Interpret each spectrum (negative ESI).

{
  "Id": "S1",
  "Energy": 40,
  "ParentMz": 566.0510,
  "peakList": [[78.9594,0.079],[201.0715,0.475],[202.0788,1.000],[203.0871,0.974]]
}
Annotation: Tentatively Uridine diphosphate glucose, O=c1nc(O)ccn1C1OC(COP(=O)(O)OP(=O)(O)OC2OC(CO)C(O)C(O)C2O)C(O)C1O or a related isomer (C15H24N2O17P2, [M-H]-). Class: Pyrimidine nucleotides. What was isolated is the M+1 isotope of that ion. Retention 6.0 min.

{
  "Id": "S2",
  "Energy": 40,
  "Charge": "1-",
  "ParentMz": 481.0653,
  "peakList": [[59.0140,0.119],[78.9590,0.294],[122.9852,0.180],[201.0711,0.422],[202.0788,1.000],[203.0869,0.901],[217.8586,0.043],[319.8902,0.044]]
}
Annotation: Candidate ion formulas, none certain: C20H18ClN2O10-, score 0.26. By mass alone: 59.0140 C2H3O2-. Retention 6.0 min.

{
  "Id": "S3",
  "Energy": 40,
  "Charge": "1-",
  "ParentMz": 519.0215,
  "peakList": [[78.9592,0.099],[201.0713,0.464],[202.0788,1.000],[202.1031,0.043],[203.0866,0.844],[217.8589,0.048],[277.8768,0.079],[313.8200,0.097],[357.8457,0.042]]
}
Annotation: Candidate ion formulas, none certain: C24H21BrClO6-, score 0.13. Retention 6.1 min.

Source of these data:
Mass spectrometer: Thermo Orbitrap Exploris 120
Preparation in this study: Colon (25 mg) homogenised in cold 80% methanol, dried, reconstituted; HILIC ( Premier ZHILIC) on Orbitrap Exploris 120, negative ESI, m/z 70-1050, pooled QC runs.
Run type: pooled QC
Run details: chromatography: HILIC; Premier ZHILIC column (2.1 × 100 mm, 1.7 μm); material: Colon
Data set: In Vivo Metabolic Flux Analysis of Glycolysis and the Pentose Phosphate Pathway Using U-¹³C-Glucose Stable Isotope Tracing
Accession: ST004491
